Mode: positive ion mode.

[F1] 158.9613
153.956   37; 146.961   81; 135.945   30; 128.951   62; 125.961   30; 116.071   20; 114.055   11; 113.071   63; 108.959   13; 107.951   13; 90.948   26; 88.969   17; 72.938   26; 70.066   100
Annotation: Reads as inorganic or metal-containing ion. A better scan would help confirm this. (p = 0.78). Observed at 3.8 min.

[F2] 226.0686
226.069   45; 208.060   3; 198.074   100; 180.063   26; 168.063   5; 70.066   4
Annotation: Tentative composition C8H13NNaO5+. (p = 0.58). Observed at 3.6 min.
Peak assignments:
168.063: C6H11NNaO3+
180.063: C7H11NNaO3+
198.074: C7H13NNaO4+
226.069: C8H13NNaO5+ precursor
Chance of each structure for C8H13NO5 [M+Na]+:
CC(C(=O)O)N1CC(O)CC1C(=O)O, p=18%
something else, p=82%

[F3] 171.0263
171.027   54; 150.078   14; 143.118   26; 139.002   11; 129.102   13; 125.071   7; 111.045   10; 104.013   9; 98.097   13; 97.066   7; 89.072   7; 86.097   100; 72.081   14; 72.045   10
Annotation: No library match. Formula: undetermined. Observed at 3.6 min.

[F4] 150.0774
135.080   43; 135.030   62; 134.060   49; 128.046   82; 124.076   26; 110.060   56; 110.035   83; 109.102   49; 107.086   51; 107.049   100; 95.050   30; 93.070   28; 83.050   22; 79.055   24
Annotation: Tentative composition C6H8N5+. A better scan would help confirm this. Much of the strong signal is not assigned to this ion. Observed at 3.6 min.

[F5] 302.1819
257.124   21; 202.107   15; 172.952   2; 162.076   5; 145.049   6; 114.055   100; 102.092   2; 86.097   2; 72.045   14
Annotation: C12H24N5O4+; most likely C12H23N5O4 as [M+H]+. No structure assigned. A better scan would help confirm this. (p = 0.91). Observed at 3.8 min.
Peak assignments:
72.045: C3H6NO+
114.055: C5H8NO2+
145.049: C6H9O4+
162.076: C6H12NO4+
202.107: C9H16NO4+
257.124: C10H17N4O4+

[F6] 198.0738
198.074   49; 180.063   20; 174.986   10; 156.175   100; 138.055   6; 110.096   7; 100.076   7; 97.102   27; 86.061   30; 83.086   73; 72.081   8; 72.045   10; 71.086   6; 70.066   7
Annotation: Tentative composition C7H13NNaO4+. This ion alone may not settle the call. (p = 0.79). Observed at 3.7 min.
Peak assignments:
70.066: C4H8N+
71.086: C5H11+
72.045: C3H6NO+
72.081: C4H10N+
83.086: C6H11+
86.061: C4H8NO+
100.076: C5H10NO+
138.055: C7H8NO2+
180.063: C7H11NNaO3+
198.074: C7H13NNaO4+ precursor

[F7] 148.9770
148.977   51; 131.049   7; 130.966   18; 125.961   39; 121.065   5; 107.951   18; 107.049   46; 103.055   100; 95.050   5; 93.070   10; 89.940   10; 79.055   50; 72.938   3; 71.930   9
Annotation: Reads as iron adduct ion (FeC2H7NO3+). (p = 0.97). Observed at 3.8 min.

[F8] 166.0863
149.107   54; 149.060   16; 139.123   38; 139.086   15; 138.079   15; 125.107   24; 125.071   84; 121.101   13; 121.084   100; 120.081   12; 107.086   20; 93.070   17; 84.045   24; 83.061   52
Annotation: C9H12NO2+; most likely C9H11NO2 as [M+H]+. No structure assigned. Much of the strong signal is not assigned to this ion. Observed at 3.5 min.

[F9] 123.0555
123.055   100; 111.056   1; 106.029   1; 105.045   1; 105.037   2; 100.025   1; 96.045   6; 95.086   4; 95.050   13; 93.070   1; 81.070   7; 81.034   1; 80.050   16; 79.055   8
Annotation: Tentatively Nicotinamide, NC(=O)c1cccnc1 or a related isomer (C6H6N2O, [M+H]+). Observed at 3.7 min.

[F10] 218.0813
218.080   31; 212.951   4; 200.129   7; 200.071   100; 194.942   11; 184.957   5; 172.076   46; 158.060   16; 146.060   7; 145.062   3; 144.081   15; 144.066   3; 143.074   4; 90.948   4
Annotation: C12H12NO3+; most likely C12H11NO3 as [M+H]+. No structure assigned. (p = 0.85). Observed at 3.7 min.
Peak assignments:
144.081: C10H10N+
146.060: C9H8NO+
158.060: C10H8NO+
172.076: C11H10NO+
200.071: C12H10NO2+
218.080: C12H12NO3+ precursor

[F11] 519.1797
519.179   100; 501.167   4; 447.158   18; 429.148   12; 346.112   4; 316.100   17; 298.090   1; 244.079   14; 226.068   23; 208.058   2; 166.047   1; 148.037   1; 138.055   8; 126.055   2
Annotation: [M+Na]+ of C19H32N2O13, probably (NAG)(NAM)-None, CC(=O)NC1C(OC2C(CO)OC(O)C(NC(C)=O)C2OC(C)C(=O)O)OC(CO)C(O)C1O. Class: Organooxygen compounds. (p = 0.75). Observed at 3.6 min.
Peak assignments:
126.055: C6H8NO2+
138.055: C7H8NO2+
148.037: C6H7NNaO2+
166.047: C6H9NNaO3+
208.058: C8H11NNaO4+
226.068: C8H13NNaO5+
244.079: C8H15NNaO6+
298.090: C11H17NNaO7+
316.100: C11H19NNaO8+
346.112: C12H21NNaO9+
429.148: C16H26N2NaO10+
447.158: C16H28N2NaO11+
519.179: C19H32N2NaO13+ precursor
Chance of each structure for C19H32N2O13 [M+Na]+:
(NAG)(NAM)-None, CC(=O)NC1C(OC2C(CO)OC(O)C(NC(C)=O)C2OC(C)C(=O)O)OC(CO)C(O)C1O, p=75%
CC(=O)NC(C=O)C(OC(C)C(=O)O)C(OC1OC(CO)C(O)C(O)C1NC(C)=O)C(O)CO, p=10%
beta-MurNAc-(1->4)-GlcpNAc, CC(=O)NC1C(O)OC(CO)C(OC2OC(CO)C(O)C(OC(C)C(=O)O)C2NC(C)=O)C1O, p=3%
something else, p=12%

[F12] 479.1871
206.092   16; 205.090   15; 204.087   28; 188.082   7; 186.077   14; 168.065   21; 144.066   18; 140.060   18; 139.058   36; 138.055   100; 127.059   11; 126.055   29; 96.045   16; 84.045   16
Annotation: Likely (NAG)(NAM)-None, CC(=O)NC1C(OC2C(CO)OC(O)C(NC(C)=O)C2OC(C)C(=O)O)OC(CO)C(O)C1O or a close isomer (C19H32N2O13, [M+H-H2O]+). (p = 0.78). Observed at 3.8 min.
Peak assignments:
84.045: C4H6NO+
96.045: C5H6NO+
126.055: C6H8NO2+
138.055: C7H8NO2+
144.066: C6H10NO3+
168.065: C8H10NO3+
186.077: C8H12NO4+
204.087: C8H14NO5+
Chance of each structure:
(NAG)(NAM)-None, CC(=O)NC1C(OC2C(CO)OC(O)C(NC(C)=O)C2OC(C)C(=O)O)OC(CO)C(O)C1O as [M+H-H2O]+, p=12%
(NAG)(anNAM)-None, CC(=O)NC1C(OC2C3COC(O3)C(NC(C)=O)C2OC(C)C(=O)O)OC(CO)C(O)C1O as [M+H]+, p=4%
something else, p=84%

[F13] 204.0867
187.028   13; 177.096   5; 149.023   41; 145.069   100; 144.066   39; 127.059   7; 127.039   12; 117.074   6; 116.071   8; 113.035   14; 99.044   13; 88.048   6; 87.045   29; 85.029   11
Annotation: The ion is C8H14NO5+. A better scan would help confirm this. Much of the strong signal is not assigned to this ion. Observed at 3.5 min.

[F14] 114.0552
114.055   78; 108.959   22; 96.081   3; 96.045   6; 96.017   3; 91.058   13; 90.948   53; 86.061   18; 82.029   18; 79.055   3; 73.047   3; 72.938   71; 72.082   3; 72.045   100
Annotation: The ion is C5H8NO2+. A better scan would help confirm this. Observed at 3.6 min.

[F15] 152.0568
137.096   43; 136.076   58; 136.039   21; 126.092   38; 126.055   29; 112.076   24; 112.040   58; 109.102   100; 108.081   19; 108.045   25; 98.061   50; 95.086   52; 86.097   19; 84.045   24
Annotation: Tentative composition C5H6N5O+. A better scan would help confirm this. Much of the strong signal is not assigned to this ion. Observed at 3.8 min.

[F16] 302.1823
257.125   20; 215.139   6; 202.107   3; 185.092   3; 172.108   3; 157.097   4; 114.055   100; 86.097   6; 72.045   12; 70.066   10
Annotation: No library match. Formula: undetermined. Neutral losses: C2H7N to 257.125. By mass alone: 114.055 C5H8NO2+, 86.097 C5H12N+. Observed at 3.4 min.

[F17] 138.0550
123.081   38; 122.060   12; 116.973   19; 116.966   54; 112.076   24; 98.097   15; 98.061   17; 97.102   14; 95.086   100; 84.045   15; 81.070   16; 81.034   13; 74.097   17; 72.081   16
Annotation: Tentative composition C7H8NO2+. Much of the strong signal is not assigned to this ion. Observed at 3.5 min.

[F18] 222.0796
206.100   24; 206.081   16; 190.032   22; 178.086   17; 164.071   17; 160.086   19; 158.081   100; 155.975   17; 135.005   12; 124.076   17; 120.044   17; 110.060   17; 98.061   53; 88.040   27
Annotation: C8H16NO4S+; most likely C8H15NO4S as [M+H]+. No structure assigned. Class: Carboxylic acids and derivatives. A better scan would help confirm this. (p = 0.92). Observed at 3.8 min.
Peak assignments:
88.040: C3H6NO2+
98.061: C5H8NO+
110.060: C6H8NO+
120.044: C7H6NO+
124.076: C7H10NO+
158.081: C7H12NO3+

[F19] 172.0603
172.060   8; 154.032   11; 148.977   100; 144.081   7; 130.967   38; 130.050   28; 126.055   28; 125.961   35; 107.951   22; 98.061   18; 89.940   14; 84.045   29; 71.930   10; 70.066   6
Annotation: Tentative composition C7H10NO4+. Much of the strong signal is not assigned to this ion. Observed at 3.4 min.

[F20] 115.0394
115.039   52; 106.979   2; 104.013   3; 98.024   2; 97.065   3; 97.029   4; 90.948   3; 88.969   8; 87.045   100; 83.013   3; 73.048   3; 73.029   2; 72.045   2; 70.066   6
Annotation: Tentative composition C5H7O3+. A better scan would help confirm this. (p = 0.87). Observed at 3.6 min.
Peak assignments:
87.045: C4H7O2+
115.039: C5H7O3+ precursor

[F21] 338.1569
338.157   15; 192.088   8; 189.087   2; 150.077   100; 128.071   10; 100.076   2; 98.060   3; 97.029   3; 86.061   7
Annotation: C13H20N7O4+; most likely C13H19N7O4 as [M+H]+. No structure assigned. Class: Purine nucleosides. (p = 0.82). Observed at 3.5 min.
Peak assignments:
86.061: C4H8NO+
128.071: C6H10NO2+
150.077: C6H8N5+
192.088: C8H10N5O+
338.157: C13H20N7O4+ precursor

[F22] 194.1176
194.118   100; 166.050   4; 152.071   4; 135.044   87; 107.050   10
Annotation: Tentatively (4-carboxyphenyl)methyl-trimethylazanium, C[N+](C)(C)Cc1ccc(C(=O)O)cc1 or a related isomer (C11H16NO2, [M]+). (p = 0.52). Observed at 3.5 min.
Peak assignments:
107.050: C7H7O+
135.044: C8H7O2+
152.071: C8H10NO2+
194.118: C11H16NO2+ precursor
Chance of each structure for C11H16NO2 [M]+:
(4-carboxyphenyl)methyl-trimethylazanium, C[N+](C)(C)Cc1ccc(C(=O)O)cc1, p=33%
(3-carboxyphenyl)methyl-trimethylazanium, C[N+](C)(C)Cc1cccc(C(=O)O)c1, p=6%
something else, p=61%

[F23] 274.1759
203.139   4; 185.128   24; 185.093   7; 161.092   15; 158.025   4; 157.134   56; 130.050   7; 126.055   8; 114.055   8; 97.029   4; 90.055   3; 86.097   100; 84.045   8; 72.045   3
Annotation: C12H24N3O4+; most likely C12H23N3O4 as [M+H]+. No structure assigned. Class: Polypeptides. (p = 0.96). Observed at 3.7 min.
Peak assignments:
84.045: C4H6NO+
86.097: C5H12N+
114.055: C5H8NO2+
126.055: C6H8NO2+
130.050: C5H8NO3+
157.134: C8H17N2O+
161.092: C6H13N2O3+
185.093: C8H13N2O3+
185.128: C9H17N2O2+
Chance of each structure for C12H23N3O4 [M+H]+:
Ile-Ala-Ala, CCC(C)C(N)C(=O)NC(C)C(=O)NC(C)C(=O)O, p=13%
Leu-Ala-Ala, CC(C)CC(N)C(=O)NC(C)C(=O)NC(C)C(=O)O, p=7%
Ala-Ile-Ala, CCC(C)C(NC(=O)C(C)N)C(=O)NC(C)C(=O)O, p=5%
Ala-Leu-Ala, CC(C)CC(NC(=O)C(C)N)C(=O)NC(C)C(=O)O, p=3%
something else, p=72%

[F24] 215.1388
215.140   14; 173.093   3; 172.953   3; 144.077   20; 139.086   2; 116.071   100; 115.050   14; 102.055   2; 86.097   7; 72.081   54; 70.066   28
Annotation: Likely Valylproline, CC(C)C(N)C(=O)N1CCCC1C(=O)O or a close isomer (C10H18N2O3, [M+H]+). (p = 0.73). Observed at 3.8 min.
Peak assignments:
70.066: C4H8N+
72.081: C4H10N+
86.097: C5H12N+
115.050: C4H7N2O2+
116.071: C5H10NO2+
215.140: C10H19N2O3+ precursor
Chance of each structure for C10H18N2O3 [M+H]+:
Valylproline, CC(C)C(N)C(=O)N1CCCC1C(=O)O, p=73%
something else, p=27%

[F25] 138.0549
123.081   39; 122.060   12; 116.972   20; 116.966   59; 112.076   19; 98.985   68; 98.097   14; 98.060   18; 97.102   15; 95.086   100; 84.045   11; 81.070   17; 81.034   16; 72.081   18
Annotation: Tentative composition C7H8NO2+. Much of the strong signal is not assigned to this ion. Observed at 3.9 min.

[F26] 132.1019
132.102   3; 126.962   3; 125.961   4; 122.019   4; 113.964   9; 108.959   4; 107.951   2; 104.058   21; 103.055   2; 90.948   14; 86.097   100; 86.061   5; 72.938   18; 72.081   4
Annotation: Tentatively Leucine, CC(C)CC(N)C(=O)O or a related isomer (C6H13NO2, [M+H]+). (p = 0.65). Observed at 3.8 min.
Peak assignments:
72.081: C4H10N+
86.061: C4H8NO+
86.097: C5H12N+
132.102: C6H14NO2+ precursor
Chance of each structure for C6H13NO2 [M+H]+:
Leucine, CC(C)CC(N)C(=O)O, p=65%
Isoleucine, CCC(C)C(N)C(=O)O, p=6%
something else, p=29%

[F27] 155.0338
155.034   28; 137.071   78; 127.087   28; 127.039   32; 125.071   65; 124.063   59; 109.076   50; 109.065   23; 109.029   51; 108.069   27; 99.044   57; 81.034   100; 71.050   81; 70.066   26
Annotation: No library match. Formula: undetermined. Neutral losses: CO to 127.039, CH2O2 to 109.029, C2H2O3 to 81.034. By mass alone: 127.039 C6H7O3+, 109.029 C6H5O2+, 99.044 C5H7O2+, 81.034 C5H5O+. Observed at 3.8 min.

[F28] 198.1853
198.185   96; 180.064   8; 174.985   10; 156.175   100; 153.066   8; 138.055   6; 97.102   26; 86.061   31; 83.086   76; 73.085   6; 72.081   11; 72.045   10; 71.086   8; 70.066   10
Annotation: C12H24NO+; most likely C12H23NO as [M+H]+. No structure assigned. (p = 0.83). Observed at 3.8 min.
Peak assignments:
70.066: C4H8N+
71.086: C5H11+
72.045: C3H6NO+
72.081: C4H10N+
83.086: C6H11+
86.061: C4H8NO+
97.102: C7H13+
156.175: C10H22N+
198.185: C12H24NO+ precursor

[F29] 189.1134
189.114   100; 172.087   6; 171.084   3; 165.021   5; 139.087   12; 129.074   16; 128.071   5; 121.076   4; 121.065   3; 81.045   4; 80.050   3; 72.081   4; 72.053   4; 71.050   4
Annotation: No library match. Formula: undetermined. Neutral losses: NH3 to 172.087. By mass alone: 172.087 C10H10N3+, 121.076 C7H9N2+, 121.065 C8H9O+, 81.045 C4H5N2+. Observed at 3.8 min.

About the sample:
Instrument: Q Exactive
Sample metadata: run type: medium control; medium: YMS; extract: methanol
Study: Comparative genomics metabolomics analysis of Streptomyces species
